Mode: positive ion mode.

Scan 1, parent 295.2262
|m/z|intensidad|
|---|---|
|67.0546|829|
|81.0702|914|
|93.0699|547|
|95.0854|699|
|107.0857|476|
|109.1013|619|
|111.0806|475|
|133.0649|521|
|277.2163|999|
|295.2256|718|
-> Neutral losses: H2O to 277.2163. Low-mass fragments fit 111.0806 C7H11O+, 109.1013 C8H13+, 107.0857 C8H11+, 95.0854 C7H11+, 93.0699 C7H9+, 81.0702 C6H9+, 67.0546 C5H7+. Formula: undetermined. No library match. RT = 335 s

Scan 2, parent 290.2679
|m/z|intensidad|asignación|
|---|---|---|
|56.0499|36|C3H6N+|
|57.0703|29|C4H9+|
|58.0656|36|C3H8N+|
|74.0603|84|C3H8NO+|
|88.0757|86|C4H10NO+|
|122.0811|72|C4H12NO3+|
|166.0866|201||
|242.2477|402|C15H32NO+|
|243.2522|27||
|290.2690|999|C16H36NO3+ (precursor)|
-> Likely formula C16H35NO3 ([M+H]+, ion C16H36NO3+). Likely class: Organonitrogen compounds. (p = 0.87). RT = 300 s.
Possible structures for C16H35NO3 [M+H]+ (probability): N,N-bis(2-hydroxyethyl)dodecan-1-amine oxide, CCCCCCCCCCCC[N+]([O-])(CCO)CCO, p=49%; something else, p=51%

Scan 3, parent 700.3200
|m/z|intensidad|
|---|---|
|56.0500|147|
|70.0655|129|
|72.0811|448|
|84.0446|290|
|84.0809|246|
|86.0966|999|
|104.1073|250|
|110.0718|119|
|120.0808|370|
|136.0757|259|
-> Low-mass fragments fit 136.0757 C8H10NO+, 120.0808 C8H10N+, 104.1073 C5H14NO+, 86.0966 C5H12N+, 84.0809 C5H10N+, 84.0446 C4H6NO+, 72.0811 C4H10N+, 70.0655 C4H8N+, 56.0500 C3H6N+. Often a marker: 136.0757 (tyrosine immonium), 120.0808 (phenylalanine immonium), 104.1073 (choline); isomers are possible. Formula: undetermined. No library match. RT = 367 s

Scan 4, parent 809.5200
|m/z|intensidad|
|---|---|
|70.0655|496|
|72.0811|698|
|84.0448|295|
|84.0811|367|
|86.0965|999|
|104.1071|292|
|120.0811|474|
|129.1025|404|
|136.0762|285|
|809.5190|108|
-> Low-mass fragments fit 136.0762 C8H10NO+, 129.1025 C6H13N2O+, 120.0811 C8H10N+, 104.1071 C5H14NO+, 86.0965 C5H12N+, 84.0811 C5H10N+, 84.0448 C4H6NO+, 72.0811 C4H10N+, 70.0655 C4H8N+. Often a marker: 136.0762 (tyrosine immonium), 120.0811 (phenylalanine immonium), 104.1071 (choline); isomers are possible. Formula: undetermined. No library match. RT = 368 s

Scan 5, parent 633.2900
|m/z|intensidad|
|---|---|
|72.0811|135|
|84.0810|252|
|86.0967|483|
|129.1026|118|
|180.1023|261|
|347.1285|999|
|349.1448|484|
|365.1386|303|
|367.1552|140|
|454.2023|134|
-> Low-mass fragments fit 129.1026 C6H13N2O+, 86.0967 C5H12N+, 84.0810 C5H10N+, 72.0811 C4H10N+. Often a marker: 86.0967 (leucine or isoleucine immonium), 84.0810 (lysine or pipecolate immonium); isomers are possible. Formula: undetermined. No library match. RT = 305 s

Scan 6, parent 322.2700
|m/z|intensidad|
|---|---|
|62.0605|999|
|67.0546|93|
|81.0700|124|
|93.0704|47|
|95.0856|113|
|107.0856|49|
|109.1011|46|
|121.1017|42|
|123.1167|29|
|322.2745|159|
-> Low-mass fragments fit 95.0856 C7H11+, 81.0700 C6H9+, 67.0546 C5H7+, 62.0605 C2H8NO+. Formula: undetermined. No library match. RT = 391 s

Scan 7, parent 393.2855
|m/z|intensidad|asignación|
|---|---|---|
|57.0702|26||
|213.0792|29||
|231.0918|23||
|293.1865|49|C16H25N2O3+|
|302.1851|39||
|335.1883|30||
|353.2010|293||
|371.2121|40||
|376.2599|999|C21H34N3O3+|
|377.2631|114||
-> [M+NH4]+ of C21H33N3O3; best candidate, uncertain: CC(C)(C)C(=O)Nc1cc(NC(=O)C(C)(C)C)cc(NC(=O)C(C)(C)C)c1. Likely class: Benzene and substituted derivatives. This scan alone may not settle the call. (p = 0.61). RT = 317 s.
Possible structures for C21H33N3O3 [M+NH4]+ (probability): CC(C)(C)C(=O)Nc1cc(NC(=O)C(C)(C)C)cc(NC(=O)C(C)(C)C)c1, p=61%; N-[3,5-bis(2-methylbutanoylamino)phenyl]-2-methylbutanamide, CCC(C)C(=O)Nc1cc(NC(=O)C(C)CC)cc(NC(=O)C(C)CC)c1, p=4%; something else, p=35%

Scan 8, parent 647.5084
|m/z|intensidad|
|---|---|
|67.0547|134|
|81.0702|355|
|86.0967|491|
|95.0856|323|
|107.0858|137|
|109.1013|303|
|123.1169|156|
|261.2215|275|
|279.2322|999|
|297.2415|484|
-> Low-mass fragments fit 123.1169 C9H15+, 109.1013 C8H13+, 107.0858 C8H11+, 95.0856 C7H11+, 86.0967 C5H12N+, 81.0702 C6H9+, 67.0547 C5H7+. Often a marker: 86.0967 (leucine or isoleucine immonium); isomers are possible. Formula: undetermined. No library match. RT = 349 s

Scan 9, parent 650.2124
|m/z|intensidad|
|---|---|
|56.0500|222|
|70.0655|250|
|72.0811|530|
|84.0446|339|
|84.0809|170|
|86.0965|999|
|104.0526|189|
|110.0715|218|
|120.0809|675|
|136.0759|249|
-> Low-mass fragments fit 136.0759 C8H10NO+, 120.0809 C8H10N+, 110.0715 C5H8N3+, 86.0965 C5H12N+, 84.0809 C5H10N+, 84.0446 C4H6NO+, 72.0811 C4H10N+, 70.0655 C4H8N+, 56.0500 C3H6N+. Often a marker: 136.0759 (tyrosine immonium), 120.0809 (phenylalanine immonium), 110.0715 (histidine immonium); isomers are possible. Formula: undetermined. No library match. RT = 306 s

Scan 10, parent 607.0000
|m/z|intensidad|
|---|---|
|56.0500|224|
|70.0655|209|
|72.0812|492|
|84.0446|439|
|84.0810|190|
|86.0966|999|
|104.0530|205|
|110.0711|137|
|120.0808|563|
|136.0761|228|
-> Low-mass fragments fit 136.0761 C8H10NO+, 120.0808 C8H10N+, 110.0711 C5H8N3+, 86.0966 C5H12N+, 84.0810 C5H10N+, 84.0446 C4H6NO+, 72.0812 C4H10N+, 70.0655 C4H8N+, 56.0500 C3H6N+. Often a marker: 136.0761 (tyrosine immonium), 120.0808 (phenylalanine immonium), 86.0966 (leucine or isoleucine immonium); isomers are possible. Formula: undetermined. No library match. RT = 306 s

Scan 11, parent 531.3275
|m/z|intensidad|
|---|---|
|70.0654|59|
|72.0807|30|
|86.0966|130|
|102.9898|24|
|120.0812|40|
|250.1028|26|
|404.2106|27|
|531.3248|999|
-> Low-mass fragments fit 120.0812 C8H10N+, 86.0966 C5H12N+, 72.0807 C4H10N+, 70.0654 C4H8N+. Often a marker: 120.0812 (phenylalanine immonium), 86.0966 (leucine or isoleucine immonium), 70.0654 (proline immonium); isomers are possible. Formula: undetermined. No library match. RT = 285 s

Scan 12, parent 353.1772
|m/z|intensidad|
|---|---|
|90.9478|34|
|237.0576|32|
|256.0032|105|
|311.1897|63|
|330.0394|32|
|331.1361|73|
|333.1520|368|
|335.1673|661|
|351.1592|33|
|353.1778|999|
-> Neutral losses: H2O to 335.1673. Candidate ion formulas, none certain: C20H22FN4O+, score 0.62; C19H29O4S+, score 0.09. Top candidate: [M+H]+ of C20H21FN4O. Under C20H22FN4O+: fragments: 335.1673 C20H20FN4+, 237.0576 C13H6FN4+. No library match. RT = 383 s

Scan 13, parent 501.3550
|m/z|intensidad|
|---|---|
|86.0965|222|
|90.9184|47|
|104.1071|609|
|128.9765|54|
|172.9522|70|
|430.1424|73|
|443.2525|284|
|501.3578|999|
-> Low-mass fragments fit 104.1071 C5H14NO+, 86.0965 C5H12N+. Often a marker: 104.1071 (choline), 86.0965 (leucine or isoleucine immonium); isomers are possible. Formula: undetermined. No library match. RT = 394 s

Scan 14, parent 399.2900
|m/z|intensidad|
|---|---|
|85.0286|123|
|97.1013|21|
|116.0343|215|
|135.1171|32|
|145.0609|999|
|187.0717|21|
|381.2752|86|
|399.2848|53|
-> Low-mass fragments fit 145.0609 C5H9N2O3+, 116.0343 C4H6NO3+, 85.0286 C4H5O2+. Formula: undetermined. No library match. RT = 362 s

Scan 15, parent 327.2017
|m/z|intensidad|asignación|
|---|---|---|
|62.0605|94||
|89.0599|999|C4H9O2+|
|95.0161|50||
|133.0862|446|C6H13O3+|
|177.1121|122|C8H17O4+|
|182.1076|29||
|184.0282|28||
|235.8959|46||
|262.8973|31||
|263.8895|46||
-> heptaethylene glycol, OCCOCCOCCOCCOCCOCCOCCO; C14H30O8, [M+H]+. No standard was run. Likely class: Organooxygen compounds. This scan alone may not settle the call. (p = 0.90). RT = 440 s.
Possible structures for C14H30O8 [M+H]+ (probability): heptaethylene glycol, OCCOCCOCCOCCOCCOCCOCCO, p=90%; something else, p=10%

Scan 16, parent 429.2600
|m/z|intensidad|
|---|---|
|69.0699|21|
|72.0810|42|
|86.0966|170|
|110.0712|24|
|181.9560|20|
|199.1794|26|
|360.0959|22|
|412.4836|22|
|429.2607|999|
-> Low-mass fragments fit 110.0712 C5H8N3+, 86.0966 C5H12N+, 72.0810 C4H10N+, 69.0699 C5H9+. Often a marker: 86.0966 (leucine or isoleucine immonium); isomers are possible. Formula: undetermined. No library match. RT = 288 s

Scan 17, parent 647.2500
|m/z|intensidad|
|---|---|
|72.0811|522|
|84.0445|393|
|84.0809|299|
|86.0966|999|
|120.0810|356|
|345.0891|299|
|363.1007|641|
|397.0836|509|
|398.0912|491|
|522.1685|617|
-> Low-mass fragments fit 120.0810 C8H10N+, 86.0966 C5H12N+, 84.0809 C5H10N+, 84.0445 C4H6NO+, 72.0811 C4H10N+. Often a marker: 120.0810 (phenylalanine immonium), 86.0966 (leucine or isoleucine immonium), 84.0809 (lysine or pipecolate immonium); isomers are possible. Formula: undetermined. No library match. RT = 307 s

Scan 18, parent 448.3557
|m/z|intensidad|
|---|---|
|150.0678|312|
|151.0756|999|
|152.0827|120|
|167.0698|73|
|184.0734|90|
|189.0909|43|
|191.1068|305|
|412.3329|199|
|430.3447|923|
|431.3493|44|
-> Neutral losses: H2O to 430.3447. Candidate ion formulas, none certain: C24H51NO4P+, score 0.22. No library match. RT = 450 s

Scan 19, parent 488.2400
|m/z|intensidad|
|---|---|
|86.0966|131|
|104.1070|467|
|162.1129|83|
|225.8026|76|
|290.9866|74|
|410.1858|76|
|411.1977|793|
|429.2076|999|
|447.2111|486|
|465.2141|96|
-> Low-mass fragments fit 162.1129 C7H16NO3+, 104.1070 C5H14NO+, 86.0966 C5H12N+. Often a marker: 104.1070 (choline); isomers are possible. Formula: undetermined. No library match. RT = 319 s

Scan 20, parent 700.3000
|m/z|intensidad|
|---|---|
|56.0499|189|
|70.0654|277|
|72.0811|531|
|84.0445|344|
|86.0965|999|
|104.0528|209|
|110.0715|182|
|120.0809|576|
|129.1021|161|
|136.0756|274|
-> Low-mass fragments fit 136.0756 C8H10NO+, 129.1021 C6H13N2O+, 120.0809 C8H10N+, 110.0715 C5H8N3+, 86.0965 C5H12N+, 84.0445 C4H6NO+, 72.0811 C4H10N+, 70.0654 C4H8N+, 56.0499 C3H6N+. Often a marker: 136.0756 (tyrosine immonium), 120.0809 (phenylalanine immonium), 110.0715 (histidine immonium); isomers are possible. Formula: undetermined. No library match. RT = 320 s

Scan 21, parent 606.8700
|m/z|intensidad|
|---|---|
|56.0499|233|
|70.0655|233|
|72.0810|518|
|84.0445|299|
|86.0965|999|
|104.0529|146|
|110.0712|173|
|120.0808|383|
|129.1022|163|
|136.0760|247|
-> Low-mass fragments fit 136.0760 C8H10NO+, 129.1022 C6H13N2O+, 120.0808 C8H10N+, 110.0712 C5H8N3+, 86.0965 C5H12N+, 84.0445 C4H6NO+, 72.0810 C4H10N+, 70.0655 C4H8N+, 56.0499 C3H6N+. Often a marker: 136.0760 (tyrosine immonium), 120.0808 (phenylalanine immonium), 110.0712 (histidine immonium); isomers are possible. Formula: undetermined. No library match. RT = 304 s

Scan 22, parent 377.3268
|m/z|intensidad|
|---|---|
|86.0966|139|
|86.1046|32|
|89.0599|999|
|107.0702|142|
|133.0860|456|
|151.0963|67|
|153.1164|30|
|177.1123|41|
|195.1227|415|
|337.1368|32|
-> Low-mass fragments fit 133.0860 C6H13O3+, 107.0702 C4H11O3+, 89.0599 C4H9O2+, 86.0966 C5H12N+. Often a marker: 133.0860 (polyethylene glycol unit), 89.0599 (polyethylene glycol unit); isomers are possible. Formula: undetermined. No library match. RT = 443 s

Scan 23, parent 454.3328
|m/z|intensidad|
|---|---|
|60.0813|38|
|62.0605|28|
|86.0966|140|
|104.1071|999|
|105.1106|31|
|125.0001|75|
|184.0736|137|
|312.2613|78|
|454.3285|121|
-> Low-mass fragments fit 104.1071 C5H14NO+, 86.0966 C5H12N+. Often a marker: 104.1071 (choline); isomers are possible. Formula: undetermined. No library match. RT = 346 s

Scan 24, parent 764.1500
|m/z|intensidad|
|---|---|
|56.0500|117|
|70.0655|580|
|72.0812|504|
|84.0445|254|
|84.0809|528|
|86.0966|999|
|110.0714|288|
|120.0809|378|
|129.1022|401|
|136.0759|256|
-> Low-mass fragments fit 136.0759 C8H10NO+, 129.1022 C6H13N2O+, 120.0809 C8H10N+, 110.0714 C5H8N3+, 86.0966 C5H12N+, 84.0809 C5H10N+, 84.0445 C4H6NO+, 72.0812 C4H10N+, 70.0655 C4H8N+, 56.0500 C3H6N+. Often a marker: 136.0759 (tyrosine immonium), 120.0809 (phenylalanine immonium), 110.0714 (histidine immonium); isomers are possible. Formula: undetermined. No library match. RT = 275 s

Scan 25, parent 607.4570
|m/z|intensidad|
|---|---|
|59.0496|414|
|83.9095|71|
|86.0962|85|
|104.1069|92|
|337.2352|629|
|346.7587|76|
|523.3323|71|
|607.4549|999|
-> Low-mass fragments fit 104.1069 C5H14NO+, 86.0962 C5H12N+, 59.0496 C3H7O+. Formula: undetermined. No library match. RT = 426 s

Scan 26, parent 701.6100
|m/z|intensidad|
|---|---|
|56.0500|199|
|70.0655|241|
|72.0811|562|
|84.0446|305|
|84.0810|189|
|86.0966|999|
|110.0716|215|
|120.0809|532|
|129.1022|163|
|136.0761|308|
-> Low-mass fragments fit 136.0761 C8H10NO+, 129.1022 C6H13N2O+, 120.0809 C8H10N+, 110.0716 C5H8N3+, 86.0966 C5H12N+, 84.0810 C5H10N+, 84.0446 C4H6NO+, 72.0811 C4H10N+, 70.0655 C4H8N+, 56.0500 C3H6N+. Often a marker: 136.0761 (tyrosine immonium), 120.0809 (phenylalanine immonium), 110.0716 (histidine immonium); isomers are possible. Formula: undetermined. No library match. RT = 327 s

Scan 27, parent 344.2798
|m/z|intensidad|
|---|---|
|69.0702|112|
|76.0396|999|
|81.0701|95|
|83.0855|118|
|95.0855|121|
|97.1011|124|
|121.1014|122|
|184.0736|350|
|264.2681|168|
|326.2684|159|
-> Neutral losses: H2O to 326.2684. Low-mass fragments fit 121.1014 C9H13+, 97.1011 C7H13+, 95.0855 C7H11+, 83.0855 C6H11+, 81.0701 C6H9+, 76.0396 C2H6NO2+, 69.0702 C5H9+. Formula: undetermined. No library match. RT = 403 s

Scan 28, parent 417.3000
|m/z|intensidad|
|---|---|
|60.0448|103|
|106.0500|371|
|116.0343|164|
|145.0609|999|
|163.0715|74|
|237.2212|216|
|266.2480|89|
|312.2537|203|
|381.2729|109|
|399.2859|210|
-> Low-mass fragments fit 145.0609 C5H9N2O3+, 116.0343 C4H6NO3+, 106.0500 C3H8NO3+, 60.0448 C2H6NO+. Formula: undetermined. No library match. RT = 361 s

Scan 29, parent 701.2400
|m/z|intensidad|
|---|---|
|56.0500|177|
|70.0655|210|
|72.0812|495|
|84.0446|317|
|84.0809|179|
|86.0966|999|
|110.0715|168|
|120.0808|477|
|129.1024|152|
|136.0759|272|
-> Low-mass fragments fit 136.0759 C8H10NO+, 129.1024 C6H13N2O+, 120.0808 C8H10N+, 110.0715 C5H8N3+, 86.0966 C5H12N+, 84.0809 C5H10N+, 84.0446 C4H6NO+, 72.0812 C4H10N+, 70.0655 C4H8N+, 56.0500 C3H6N+. Often a marker: 136.0759 (tyrosine immonium), 120.0808 (phenylalanine immonium), 110.0715 (histidine immonium); isomers are possible. Candidate ion formulas, none certain: C38H36F3N4O4S+, score 0.47. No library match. RT = 330 s

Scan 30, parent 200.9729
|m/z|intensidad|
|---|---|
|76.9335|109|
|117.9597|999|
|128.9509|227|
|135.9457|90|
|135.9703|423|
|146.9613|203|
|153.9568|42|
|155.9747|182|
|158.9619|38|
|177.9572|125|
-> Reads as inorganic or metal-containing ion. (p = 0.80). RT = 430 s

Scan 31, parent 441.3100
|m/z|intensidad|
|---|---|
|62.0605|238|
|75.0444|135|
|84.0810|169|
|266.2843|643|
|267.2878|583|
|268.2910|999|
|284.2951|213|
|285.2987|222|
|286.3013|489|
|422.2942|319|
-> Low-mass fragments fit 84.0810 C5H10N+, 75.0444 C3H7O2+, 62.0605 C2H8NO+. Often a marker: 84.0810 (lysine or pipecolate immonium); isomers are possible. Formula: undetermined. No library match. RT = 381 s

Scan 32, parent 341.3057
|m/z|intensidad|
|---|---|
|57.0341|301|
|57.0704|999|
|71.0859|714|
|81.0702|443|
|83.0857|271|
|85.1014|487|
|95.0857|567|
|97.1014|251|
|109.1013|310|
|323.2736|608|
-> Low-mass fragments fit 109.1013 C8H13+, 97.1014 C7H13+, 95.0857 C7H11+, 85.1014 C6H13+, 83.0857 C6H11+, 81.0702 C6H9+, 71.0859 C5H11+, 57.0704 C4H9+, 57.0341 C3H5O+. Formula: undetermined. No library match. RT = 400 s

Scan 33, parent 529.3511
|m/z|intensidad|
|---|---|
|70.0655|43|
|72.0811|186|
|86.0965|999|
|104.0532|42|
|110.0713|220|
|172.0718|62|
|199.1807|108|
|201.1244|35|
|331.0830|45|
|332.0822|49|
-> Low-mass fragments fit 172.0718 C6H10N3O3+, 110.0713 C5H8N3+, 86.0965 C5H12N+, 72.0811 C4H10N+. Often a marker: 110.0713 (histidine immonium), 86.0965 (leucine or isoleucine immonium); isomers are possible. Formula: undetermined. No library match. RT = 262 s

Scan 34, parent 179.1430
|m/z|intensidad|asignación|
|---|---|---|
|67.0547|510|C5H7+|
|79.0544|412|C6H7+|
|81.0702|687|C6H9+|
|91.0543|372|C7H7+|
|95.0856|661|C7H11+|
|119.0857|312|C9H11+|
|128.9509|618||
|146.9616|470||
|155.9749|833||
|179.1431|999|C12H19O+ (precursor)|
-> The ion is C12H19O+. (p = 0.99). RT = 388 s

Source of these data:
Source: Mus musculus
Mass spectrometer: Q Exactive
Method: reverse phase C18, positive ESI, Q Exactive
Extract: methanol-water (1:1)
Material: colon
Study: ABX 3D Mouse Plates 1-16
MassIVE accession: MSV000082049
